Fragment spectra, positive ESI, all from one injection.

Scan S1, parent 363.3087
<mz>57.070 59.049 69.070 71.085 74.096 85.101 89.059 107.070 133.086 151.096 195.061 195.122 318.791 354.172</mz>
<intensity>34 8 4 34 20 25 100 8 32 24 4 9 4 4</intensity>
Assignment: Tentatively 2-[2-[2-[2-(5-methylundecoxy)ethoxy]ethoxy]ethoxy]ethanol, CCCCCCC(C)CCCCOCCOCCOCCOCCO or a related isomer (C20H42O5, [M+H]+). Class: Organooxygen compounds. Eluted at 1644 s.
Peak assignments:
- 195.122 C8H19O5+ (loss of C12H24)
- 151.096 C6H15O4+
- 107.070 C4H11O3+
- 85.101 C6H13+
- 71.085 C5H11+
- 59.049 C3H7O+
- 57.070 C4H9+
Structure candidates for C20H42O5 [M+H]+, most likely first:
- 3,6,9,12-Tetraoxatetracosan-1-ol, CCCCCCCCCCCCOCCOCCOCCOCCO 0.30
- 2-[2-[2-[2-(3-methylundecoxy)ethoxy]ethoxy]ethoxy]ethanol, CCCCCCCCC(C)CCOCCOCCOCCOCCO 0.07
- 2-[2-[2-[2-(5-methylundecoxy)ethoxy]ethoxy]ethoxy]ethanol, CCCCCCC(C)CCCCOCCOCCOCCOCCO 0.06
- 2-[2-[2-[2-(4-methylundecoxy)ethoxy]ethoxy]ethoxy]ethanol, CCCCCCCC(C)CCCOCCOCCOCCOCCO 0.03
- none of these 0.54

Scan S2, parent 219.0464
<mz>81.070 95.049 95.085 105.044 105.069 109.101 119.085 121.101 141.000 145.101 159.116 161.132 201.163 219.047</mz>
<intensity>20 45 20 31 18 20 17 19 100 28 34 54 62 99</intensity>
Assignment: Best structure, with high confidence: Diphenylsulfone, O=S(=O)(c1ccccc1)c1ccccc1 (C12H10O2S, [M+H]+). Eluted at 1644 s.

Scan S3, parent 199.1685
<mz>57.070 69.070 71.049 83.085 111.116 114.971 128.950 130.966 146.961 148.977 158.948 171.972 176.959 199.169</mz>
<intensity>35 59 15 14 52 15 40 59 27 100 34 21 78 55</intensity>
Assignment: Likely formula C12H22O2 ([M+H]+, ion C12H23O2+). Some main peaks are unassigned, so the spectrum may be mixed. Eluted at 1645 s.

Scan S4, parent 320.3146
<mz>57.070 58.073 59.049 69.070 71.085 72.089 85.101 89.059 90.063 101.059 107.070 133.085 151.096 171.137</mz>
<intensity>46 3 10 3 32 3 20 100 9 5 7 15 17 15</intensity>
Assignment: Best ion formula, uncertain: C18H42NO3+. Eluted at 1646 s.
Peak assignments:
- 171.137 C10H19O2+ (loss of C8H23NO)
- 107.070 C4H11O3+
- 101.059 C5H9O2+
- 85.101 C6H13+
- 71.085 C5H11+
- 59.049 C3H7O+
- 57.070 C4H9+
Structure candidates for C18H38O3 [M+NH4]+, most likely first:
- 2-(2-tetradecoxyethoxy)ethanol, CCCCCCCCCCCCCCOCCOCCO 0.23
- none of these 0.77

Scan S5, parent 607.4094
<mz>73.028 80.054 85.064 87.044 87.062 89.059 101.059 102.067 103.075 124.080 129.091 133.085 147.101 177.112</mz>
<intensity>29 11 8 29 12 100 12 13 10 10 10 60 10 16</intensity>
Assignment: Low-mass fragments fit 147.101 C7H15O3+, 129.091 C7H13O2+, 103.075 C5H11O2+, 101.059 C5H9O2+, 89.059 C4H9O2+, 87.044 C4H7O2+, 85.064 C5H9O+, 73.028 C3H5O2+. No formula scored well. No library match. Eluted at 1646 s.

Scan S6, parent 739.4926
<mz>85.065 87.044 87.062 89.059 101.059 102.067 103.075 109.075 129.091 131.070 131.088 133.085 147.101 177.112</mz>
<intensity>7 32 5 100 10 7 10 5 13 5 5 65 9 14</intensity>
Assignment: Low-mass fragments fit 147.101 C7H15O3+, 131.070 C6H11O3+, 129.091 C7H13O2+, 103.075 C5H11O2+, 101.059 C5H9O2+, 89.059 C4H9O2+, 87.044 C4H7O2+, 85.065 C5H9O+. Tentative formulas, best first: C36H71N2O13+ 0.11. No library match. Eluted at 1647 s.

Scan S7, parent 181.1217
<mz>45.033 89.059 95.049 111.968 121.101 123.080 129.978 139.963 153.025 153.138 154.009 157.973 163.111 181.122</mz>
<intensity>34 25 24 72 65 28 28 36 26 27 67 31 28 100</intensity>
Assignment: Likely formula C11H16O2 ([M+H]+, ion C11H17O2+). Eluted at 1648 s.

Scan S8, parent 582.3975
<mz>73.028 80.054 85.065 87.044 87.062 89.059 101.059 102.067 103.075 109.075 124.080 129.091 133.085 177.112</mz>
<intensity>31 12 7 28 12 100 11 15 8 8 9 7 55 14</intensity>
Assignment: Tentative formulas, best first: C32H56NO8+ 0.56. If C32H56NO8+: main product ions: 129.091 C7H13O2+, 103.075 C5H11O2+, 101.059 C5H9O2+, 87.044 C4H7O2+, 85.065 C5H9O+, 73.028 C3H5O2+. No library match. Eluted at 1648 s.

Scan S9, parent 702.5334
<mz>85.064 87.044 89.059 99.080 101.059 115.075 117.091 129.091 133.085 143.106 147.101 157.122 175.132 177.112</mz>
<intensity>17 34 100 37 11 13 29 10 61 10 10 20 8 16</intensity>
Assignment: Likely formula C35H72O12 ([M+NH4]+, ion C35H76NO12+). Eluted at 1650 s.
Peak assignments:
- 177.112 C8H17O4+
- 175.132 C9H19O3+
- 157.122 C9H17O2+
- 147.101 C7H15O3+
- 143.106 C8H15O2+
- 129.091 C7H13O2+
- 117.091 C6H13O2+
- 115.075 C6H11O2+
- 101.059 C5H9O2+
- 99.080 C6H11O+
- 89.059 C4H9O2+
- 87.044 C4H7O2+
- 85.064 C5H9O+

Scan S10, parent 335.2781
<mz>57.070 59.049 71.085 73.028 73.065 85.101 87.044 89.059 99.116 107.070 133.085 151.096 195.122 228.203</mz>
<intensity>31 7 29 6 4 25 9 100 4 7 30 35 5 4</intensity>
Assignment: Tentatively 2-[2-[2-(2-decoxyethoxy)ethoxy]ethoxy]ethanol, CCCCCCCCCCOCCOCCOCCOCCO or a related isomer (C18H38O5, [M+H]+). Eluted at 1651 s.
Peak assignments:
- 195.122 C8H19O5+ (loss of C10H20)
- 151.096 C6H15O4+ (loss of C12H24O)
- 107.070 C4H11O3+
- 87.044 C4H7O2+
- 85.101 C6H13+
- 73.028 C3H5O2+
- 71.085 C5H11+
- 59.049 C3H7O+
- 57.070 C4H9+
Structure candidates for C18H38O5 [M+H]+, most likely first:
- 2-[2-[2-(2-decoxyethoxy)ethoxy]ethoxy]ethanol, CCCCCCCCCCOCCOCCOCCOCCO 0.69
- none of these 0.31

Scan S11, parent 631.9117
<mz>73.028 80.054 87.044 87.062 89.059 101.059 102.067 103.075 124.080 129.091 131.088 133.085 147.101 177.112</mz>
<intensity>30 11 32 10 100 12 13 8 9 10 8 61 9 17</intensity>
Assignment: Low-mass fragments fit 147.101 C7H15O3+, 129.091 C7H13O2+, 103.075 C5H11O2+, 101.059 C5H9O2+, 89.059 C4H9O2+, 87.044 C4H7O2+, 73.028 C3H5O2+. No formula scored well. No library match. Eluted at 1653 s.

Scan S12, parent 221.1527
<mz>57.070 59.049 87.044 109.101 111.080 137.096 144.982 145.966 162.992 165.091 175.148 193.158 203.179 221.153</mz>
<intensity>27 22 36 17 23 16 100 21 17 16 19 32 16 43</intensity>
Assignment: Likely formula C14H20O2 ([M+H]+, ion C14H21O2+). Eluted at 1655 s.
Peak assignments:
- 221.153 C14H21O2+ precursor
- 193.158 C13H21O+ (loss of CO)
- 175.148 C13H19+ (loss of CH2O2)
- 165.091 C10H13O2+ (loss of C4H8)
- 137.096 C9H13O+ (loss of C5H8O)
- 111.080 C7H11O+ (loss of C7H10O)
- 109.101 C8H13+ (loss of C6H8O2)
- 87.044 C4H7O2+ (loss of C10H14)
- 59.049 C3H7O+ (loss of C11H14O)
- 57.070 C4H9+ (loss of C10H12O2)

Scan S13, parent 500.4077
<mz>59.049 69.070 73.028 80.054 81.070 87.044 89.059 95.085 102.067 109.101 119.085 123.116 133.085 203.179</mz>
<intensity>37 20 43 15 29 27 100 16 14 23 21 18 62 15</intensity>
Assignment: Likely formula C32H50O3 ([M+NH4]+, ion C32H54NO3+). Eluted at 1655 s.
Peak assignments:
- 203.179 C15H23+
- 123.116 C9H15+
- 119.085 C9H11+
- 109.101 C8H13+
- 95.085 C7H11+
- 87.044 C4H7O2+
- 81.070 C6H9+
- 73.028 C3H5O2+
- 69.070 C5H9+
- 59.049 C3H7O+

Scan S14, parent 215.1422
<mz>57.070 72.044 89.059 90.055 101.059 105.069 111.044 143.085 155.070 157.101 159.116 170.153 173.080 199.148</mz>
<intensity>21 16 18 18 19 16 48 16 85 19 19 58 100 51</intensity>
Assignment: The ion is C15H19O+. This ion alone may not settle the call. Some main peaks are unassigned, so the spectrum may be mixed. Eluted at 1656 s.

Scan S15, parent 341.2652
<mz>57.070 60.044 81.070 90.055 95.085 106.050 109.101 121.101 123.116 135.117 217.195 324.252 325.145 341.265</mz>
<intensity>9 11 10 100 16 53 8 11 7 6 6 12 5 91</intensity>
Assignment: The ion is C18H38NaO4+. This ion alone may not settle the call. Some main peaks are unassigned, so the spectrum may be mixed. Eluted at 1656 s.

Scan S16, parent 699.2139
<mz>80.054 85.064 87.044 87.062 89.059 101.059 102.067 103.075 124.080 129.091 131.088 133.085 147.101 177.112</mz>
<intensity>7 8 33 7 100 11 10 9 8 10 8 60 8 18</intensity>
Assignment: Low-mass fragments fit 147.101 C7H15O3+, 129.091 C7H13O2+, 103.075 C5H11O2+, 101.059 C5H9O2+, 89.059 C4H9O2+, 87.044 C4H7O2+, 85.064 C5H9O+. Tentative formulas, best first: C35H36N2NaO12+ 0.20. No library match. Eluted at 1656 s.

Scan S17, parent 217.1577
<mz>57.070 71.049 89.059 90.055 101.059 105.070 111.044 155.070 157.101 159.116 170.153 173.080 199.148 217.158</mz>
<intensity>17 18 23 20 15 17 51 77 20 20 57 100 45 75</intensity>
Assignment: Best ion formula, uncertain: C15H21O+. Some main peaks are unassigned, so the spectrum may be mixed. Eluted at 1657 s.

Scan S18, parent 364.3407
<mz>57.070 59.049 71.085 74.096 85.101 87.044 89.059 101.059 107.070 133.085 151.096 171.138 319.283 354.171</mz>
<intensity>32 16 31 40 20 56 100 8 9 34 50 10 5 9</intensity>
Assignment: Best ion formula, uncertain: C20H46NO4+. Eluted at 1658 s.
Peak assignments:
- 319.283 C18H39O4+ (loss of C2H7N)
- 171.138 C10H19O2+ (loss of C10H27NO2)
- 151.096 C6H15O4+
- 107.070 C4H11O3+
- 101.059 C5H9O2+
- 87.044 C4H7O2+
- 85.101 C6H13+
- 71.085 C5H11+
- 59.049 C3H7O+
- 57.070 C4H9+

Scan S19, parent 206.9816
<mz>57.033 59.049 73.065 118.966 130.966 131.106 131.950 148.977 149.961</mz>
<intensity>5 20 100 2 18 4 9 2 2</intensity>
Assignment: No formula scored well. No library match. Eluted at 1659 s.

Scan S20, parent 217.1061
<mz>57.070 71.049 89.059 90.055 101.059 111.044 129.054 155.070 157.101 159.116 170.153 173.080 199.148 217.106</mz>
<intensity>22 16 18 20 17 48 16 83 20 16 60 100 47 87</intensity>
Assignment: Best ion formula, uncertain: C10H17O5+. Eluted at 1659 s.
Peak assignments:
- 217.106 C10H17O5+ precursor
- 173.080 C8H13O4+ (loss of C2H4O)
- 155.070 C8H11O3+ (loss of C2H6O2)
- 129.054 C6H9O3+ (loss of C4H8O2)
- 111.044 C6H7O2+ (loss of C4H10O3)
- 101.059 C5H9O2+ (loss of C5H8O3)
- 89.059 C4H9O2+ (loss of C6H8O3)
- 71.049 C4H7O+ (loss of C6H10O4)
- 57.070 C4H9+ (loss of C6H8O5)

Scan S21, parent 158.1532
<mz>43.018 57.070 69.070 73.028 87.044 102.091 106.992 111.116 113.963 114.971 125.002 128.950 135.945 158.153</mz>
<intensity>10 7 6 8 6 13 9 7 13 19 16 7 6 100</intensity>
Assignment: Likely formula C9H19NO ([M+H]+, ion C9H20NO+). Eluted at 1659 s.

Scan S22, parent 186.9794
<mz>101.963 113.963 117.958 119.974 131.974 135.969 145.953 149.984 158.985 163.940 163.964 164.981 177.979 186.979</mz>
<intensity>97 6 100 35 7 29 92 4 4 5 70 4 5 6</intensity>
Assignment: Reads as inorganic or metal-containing ion. Eluted at 1659 s.

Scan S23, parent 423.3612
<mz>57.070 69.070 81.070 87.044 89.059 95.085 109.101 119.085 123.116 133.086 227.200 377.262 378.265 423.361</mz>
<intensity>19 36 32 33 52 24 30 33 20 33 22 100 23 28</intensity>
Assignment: Low-mass fragments fit 123.116 C9H15+, 119.085 C9H11+, 109.101 C8H13+, 95.085 C7H11+, 89.059 C4H9O2+, 87.044 C4H7O2+, 81.070 C6H9+, 69.070 C5H9+, 57.070 C4H9+. No formula scored well. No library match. Eluted at 1660 s.

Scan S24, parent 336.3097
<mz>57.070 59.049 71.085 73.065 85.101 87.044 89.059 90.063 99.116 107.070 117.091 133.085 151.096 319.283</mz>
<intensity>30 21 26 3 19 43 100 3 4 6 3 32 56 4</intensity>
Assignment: Tentatively Triethylene Glycol Monododecyl Ether, CCCCCCCCCCCCOCCOCCOCCO or a related isomer (C18H38O4, [M+NH4]+). Class: Organooxygen compounds. Eluted at 1660 s.
Peak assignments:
- 319.283 C18H39O4+ (loss of NH3)
- 151.096 C6H15O4+ (loss of C12H27N)
- 107.070 C4H11O3+
- 87.044 C4H7O2+
- 85.101 C6H13+
- 71.085 C5H11+
- 59.049 C3H7O+
- 57.070 C4H9+
Structure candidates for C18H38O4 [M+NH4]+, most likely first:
- Triethylene Glycol Monododecyl Ether, CCCCCCCCCCCCOCCOCCOCCO 0.50
- none of these 0.50

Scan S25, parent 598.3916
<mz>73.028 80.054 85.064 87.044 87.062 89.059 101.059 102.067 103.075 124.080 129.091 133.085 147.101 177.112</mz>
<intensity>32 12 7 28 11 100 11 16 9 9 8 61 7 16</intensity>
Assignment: Low-mass fragments fit 147.101 C7H15O3+, 129.091 C7H13O2+, 103.075 C5H11O2+, 101.059 C5H9O2+, 89.059 C4H9O2+, 87.044 C4H7O2+, 85.064 C5H9O+, 73.028 C3H5O2+. Tentative formulas, best first: C32H56NO9+ 0.20. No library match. Eluted at 1661 s.

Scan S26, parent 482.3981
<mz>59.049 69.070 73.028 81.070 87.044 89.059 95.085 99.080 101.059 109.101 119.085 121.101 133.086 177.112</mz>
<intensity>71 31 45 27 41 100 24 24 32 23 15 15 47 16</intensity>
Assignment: Low-mass fragments fit 121.101 C9H13+, 119.085 C9H11+, 109.101 C8H13+, 101.059 C5H9O2+, 99.080 C6H11O+, 95.085 C7H11+, 89.059 C4H9O2+, 87.044 C4H7O2+, 81.070 C6H9+, 73.028 C3H5O2+, 69.070 C5H9+, 59.049 C3H7O+. No formula scored well. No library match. Eluted at 1662 s.

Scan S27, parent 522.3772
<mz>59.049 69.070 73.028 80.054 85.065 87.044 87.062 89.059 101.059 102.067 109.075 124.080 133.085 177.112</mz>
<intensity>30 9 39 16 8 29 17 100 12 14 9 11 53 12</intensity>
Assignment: Best ion formula, uncertain: C30H52NO6+. This ion alone may not settle the call. Eluted at 1662 s.
Peak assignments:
- 101.059 C5H9O2+
- 87.044 C4H7O2+
- 85.065 C5H9O+
- 73.028 C3H5O2+
- 69.070 C5H9+
- 59.049 C3H7O+

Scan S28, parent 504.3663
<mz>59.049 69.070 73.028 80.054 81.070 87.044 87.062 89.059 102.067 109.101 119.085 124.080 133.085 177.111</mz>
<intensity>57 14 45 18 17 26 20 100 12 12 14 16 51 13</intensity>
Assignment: Best ion formula, uncertain: C30H50NO5+. Eluted at 1662 s.
Peak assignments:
- 119.085 C9H11+
- 109.101 C8H13+
- 87.044 C4H7O2+
- 81.070 C6H9+
- 73.028 C3H5O2+
- 69.070 C5H9+
- 59.049 C3H7O+

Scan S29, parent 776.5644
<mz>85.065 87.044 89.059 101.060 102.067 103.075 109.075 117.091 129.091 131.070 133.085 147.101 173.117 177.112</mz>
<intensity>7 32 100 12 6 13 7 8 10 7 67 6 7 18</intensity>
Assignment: Low-mass fragments fit 173.117 C9H17O3+, 147.101 C7H15O3+, 131.070 C6H11O3+, 129.091 C7H13O2+, 117.091 C6H13O2+, 103.075 C5H11O2+, 101.060 C5H9O2+, 89.059 C4H9O2+, 87.044 C4H7O2+, 85.065 C5H9O+. No formula scored well. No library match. Eluted at 1662 s.

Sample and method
Source: Archangium primigenium
Instrument: Orbitrap Fusion
Method: Orbitrap Fusion
Data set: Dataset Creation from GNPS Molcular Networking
Keywords: Archangium
Repository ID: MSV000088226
